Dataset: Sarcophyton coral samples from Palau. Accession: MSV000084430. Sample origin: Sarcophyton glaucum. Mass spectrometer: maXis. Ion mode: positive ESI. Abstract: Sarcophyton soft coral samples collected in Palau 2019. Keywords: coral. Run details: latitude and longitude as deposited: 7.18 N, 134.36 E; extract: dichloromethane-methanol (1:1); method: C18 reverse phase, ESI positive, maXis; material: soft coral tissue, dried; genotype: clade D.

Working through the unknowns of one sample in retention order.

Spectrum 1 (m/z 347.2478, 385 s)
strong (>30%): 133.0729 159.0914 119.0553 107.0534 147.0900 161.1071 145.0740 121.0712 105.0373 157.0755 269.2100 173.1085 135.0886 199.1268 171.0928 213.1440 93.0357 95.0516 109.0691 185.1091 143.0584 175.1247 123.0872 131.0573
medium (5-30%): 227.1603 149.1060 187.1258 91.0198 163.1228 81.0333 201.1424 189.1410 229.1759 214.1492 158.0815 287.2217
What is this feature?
Small ions: 163.1228 C10H15N2+, 161.1071 C10H13N2+, 159.0914 C10H11N2+, 157.0755 C10H9N2+, 81.0333 C5H5O+. Often a marker: 159.0914 (tryptophan immonium); isomers are possible.

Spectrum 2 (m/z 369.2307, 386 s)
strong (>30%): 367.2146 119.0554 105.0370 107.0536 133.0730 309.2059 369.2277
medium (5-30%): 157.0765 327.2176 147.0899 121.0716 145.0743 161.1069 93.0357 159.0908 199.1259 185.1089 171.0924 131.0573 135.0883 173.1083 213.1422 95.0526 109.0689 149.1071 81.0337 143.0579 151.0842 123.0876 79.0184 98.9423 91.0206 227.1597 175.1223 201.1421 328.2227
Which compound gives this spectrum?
Small ions: 161.1069 C10H13N2+, 157.0765 C10H9N2+, 149.1071 C9H13N2+, 81.0337 C5H5O+, 79.0184 C5H3O+.

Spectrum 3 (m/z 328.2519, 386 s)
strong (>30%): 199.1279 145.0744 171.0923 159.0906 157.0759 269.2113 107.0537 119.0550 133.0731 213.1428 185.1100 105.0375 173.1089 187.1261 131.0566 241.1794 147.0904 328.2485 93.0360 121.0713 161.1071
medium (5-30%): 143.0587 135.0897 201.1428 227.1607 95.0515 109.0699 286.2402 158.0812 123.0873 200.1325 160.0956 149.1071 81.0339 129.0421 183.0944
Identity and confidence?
Precursor loses C2H2O to 286.2402. Small ions: 171.0923 C11H11N2+, 81.0339 C5H5O+.

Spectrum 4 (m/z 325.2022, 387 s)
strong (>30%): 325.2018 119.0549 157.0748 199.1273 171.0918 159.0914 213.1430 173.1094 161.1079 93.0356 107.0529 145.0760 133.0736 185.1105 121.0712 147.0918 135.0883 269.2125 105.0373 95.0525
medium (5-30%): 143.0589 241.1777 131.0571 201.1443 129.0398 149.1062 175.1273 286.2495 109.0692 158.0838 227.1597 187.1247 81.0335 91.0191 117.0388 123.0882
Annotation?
Small ions: 171.0918 C11H11N2+, 161.1079 C10H13N2+, 159.0914 C10H11N2+, 147.0918 C9H11N2+, 145.0760 C9H9N2+, 81.0335 C5H5O+. Often a marker: 159.0914 (tryptophan immonium); isomers are possible.

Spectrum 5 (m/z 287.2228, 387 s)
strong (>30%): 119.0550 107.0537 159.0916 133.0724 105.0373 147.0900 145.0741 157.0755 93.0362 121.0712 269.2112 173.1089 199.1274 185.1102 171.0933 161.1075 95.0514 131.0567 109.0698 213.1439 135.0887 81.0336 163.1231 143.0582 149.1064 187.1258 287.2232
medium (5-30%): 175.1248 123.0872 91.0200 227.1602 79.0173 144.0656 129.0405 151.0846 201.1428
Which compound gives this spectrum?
Precursor loses H2O to 269.2112. Small ions: 163.1231 C10H15N2+, 161.1075 C10H13N2+, 159.0916 C10H11N2+, 157.0755 C10H9N2+, 81.0336 C5H5O+, 79.0173 C5H3O+. Often a marker: 159.0916 (tryptophan immonium); isomers are possible.

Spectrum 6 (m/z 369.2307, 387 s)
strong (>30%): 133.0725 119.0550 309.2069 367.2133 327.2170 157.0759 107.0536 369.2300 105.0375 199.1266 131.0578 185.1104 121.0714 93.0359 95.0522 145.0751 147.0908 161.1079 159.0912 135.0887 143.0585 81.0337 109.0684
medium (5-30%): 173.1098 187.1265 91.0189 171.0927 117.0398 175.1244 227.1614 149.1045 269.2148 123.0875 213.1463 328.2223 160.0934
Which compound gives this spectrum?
Small ions: 161.1079 C10H13N2+, 159.0912 C10H11N2+, 157.0759 C10H9N2+, 81.0337 C5H5O+. Often a marker: 159.0912 (tryptophan immonium); isomers are possible.

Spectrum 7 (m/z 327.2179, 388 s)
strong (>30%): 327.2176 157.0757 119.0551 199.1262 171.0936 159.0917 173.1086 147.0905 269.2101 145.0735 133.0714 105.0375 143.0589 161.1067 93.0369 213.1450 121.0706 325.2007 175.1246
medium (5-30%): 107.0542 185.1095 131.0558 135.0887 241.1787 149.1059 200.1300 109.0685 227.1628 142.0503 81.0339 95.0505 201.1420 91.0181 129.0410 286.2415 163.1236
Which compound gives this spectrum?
Small ions: 163.1236 C10H15N2+, 161.1067 C10H13N2+, 159.0917 C10H11N2+, 157.0757 C10H9N2+, 81.0339 C5H5O+. Often a marker: 159.0917 (tryptophan immonium); isomers are possible.

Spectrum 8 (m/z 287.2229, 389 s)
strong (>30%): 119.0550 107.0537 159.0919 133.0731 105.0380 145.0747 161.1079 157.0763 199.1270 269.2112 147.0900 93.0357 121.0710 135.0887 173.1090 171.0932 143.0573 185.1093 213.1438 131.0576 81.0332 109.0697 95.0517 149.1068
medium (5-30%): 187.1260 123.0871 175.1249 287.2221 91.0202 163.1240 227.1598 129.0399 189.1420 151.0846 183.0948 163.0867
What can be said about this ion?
Precursor loses H2O to 269.2112. Small ions: 161.1079 C10H13N2+, 159.0919 C10H11N2+, 157.0763 C10H9N2+, 149.1068 C9H13N2+, 81.0332 C5H5O+. Often a marker: 159.0919 (tryptophan immonium); isomers are possible.

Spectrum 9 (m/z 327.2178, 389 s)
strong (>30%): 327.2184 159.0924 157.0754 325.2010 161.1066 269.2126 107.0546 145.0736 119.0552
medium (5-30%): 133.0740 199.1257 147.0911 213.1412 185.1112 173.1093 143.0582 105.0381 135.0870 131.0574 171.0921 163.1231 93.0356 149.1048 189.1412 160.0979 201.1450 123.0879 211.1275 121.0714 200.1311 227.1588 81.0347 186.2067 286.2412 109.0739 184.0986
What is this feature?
Small ions: 171.0921 C11H11N2+, 163.1231 C10H15N2+, 157.0754 C10H9N2+, 147.0911 C9H11N2+.

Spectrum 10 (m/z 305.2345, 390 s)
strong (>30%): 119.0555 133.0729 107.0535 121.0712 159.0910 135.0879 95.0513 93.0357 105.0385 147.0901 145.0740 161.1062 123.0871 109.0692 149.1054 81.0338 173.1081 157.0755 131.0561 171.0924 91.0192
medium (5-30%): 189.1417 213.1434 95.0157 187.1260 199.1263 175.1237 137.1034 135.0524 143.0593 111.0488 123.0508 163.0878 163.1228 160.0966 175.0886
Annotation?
Small ions: 163.1228 C10H15N2+, 81.0338 C5H5O+.

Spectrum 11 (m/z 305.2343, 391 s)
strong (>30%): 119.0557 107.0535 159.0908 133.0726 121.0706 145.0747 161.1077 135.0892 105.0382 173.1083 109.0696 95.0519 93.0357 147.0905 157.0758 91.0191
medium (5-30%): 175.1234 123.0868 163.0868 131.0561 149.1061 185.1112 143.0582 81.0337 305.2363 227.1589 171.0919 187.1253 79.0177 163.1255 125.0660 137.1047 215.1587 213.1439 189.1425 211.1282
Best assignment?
Small ions: 161.1077 C10H13N2+, 81.0337 C5H5O+, 79.0177 C5H3O+.

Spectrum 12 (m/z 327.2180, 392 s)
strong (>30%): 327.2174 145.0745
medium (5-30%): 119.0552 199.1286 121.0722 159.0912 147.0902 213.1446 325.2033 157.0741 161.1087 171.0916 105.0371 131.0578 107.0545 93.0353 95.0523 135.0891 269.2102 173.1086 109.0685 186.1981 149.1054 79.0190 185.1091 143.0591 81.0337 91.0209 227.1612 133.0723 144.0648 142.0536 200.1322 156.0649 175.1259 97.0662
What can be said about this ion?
Precursor loses C2H8NO4P to 186.1981. Small ions: 171.0916 C11H11N2+, 159.0912 C10H11N2+, 81.0337 C5H5O+. Often a marker: 159.0912 (tryptophan immonium); isomers are possible.

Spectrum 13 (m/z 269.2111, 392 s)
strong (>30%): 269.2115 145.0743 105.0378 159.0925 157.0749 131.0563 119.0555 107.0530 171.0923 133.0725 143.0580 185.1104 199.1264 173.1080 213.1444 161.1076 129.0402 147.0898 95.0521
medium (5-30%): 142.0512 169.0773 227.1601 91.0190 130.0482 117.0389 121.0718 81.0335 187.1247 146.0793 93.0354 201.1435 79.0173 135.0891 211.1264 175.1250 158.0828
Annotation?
Small ions: 81.0335 C5H5O+.

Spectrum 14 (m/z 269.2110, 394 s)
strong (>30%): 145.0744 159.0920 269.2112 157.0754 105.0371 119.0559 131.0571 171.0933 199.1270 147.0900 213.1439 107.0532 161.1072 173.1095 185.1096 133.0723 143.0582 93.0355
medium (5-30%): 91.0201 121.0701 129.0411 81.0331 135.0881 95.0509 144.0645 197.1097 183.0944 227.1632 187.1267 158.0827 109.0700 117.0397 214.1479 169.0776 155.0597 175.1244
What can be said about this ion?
Precursor loses C3H6 to 227.1632.

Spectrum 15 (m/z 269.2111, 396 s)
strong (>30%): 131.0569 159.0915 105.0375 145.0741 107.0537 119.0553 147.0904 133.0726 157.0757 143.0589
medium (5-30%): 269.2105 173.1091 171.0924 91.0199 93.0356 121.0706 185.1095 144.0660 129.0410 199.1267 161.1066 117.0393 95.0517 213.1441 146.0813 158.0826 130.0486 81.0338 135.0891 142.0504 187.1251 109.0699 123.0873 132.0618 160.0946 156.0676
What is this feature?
Small ions: 81.0338 C5H5O+.
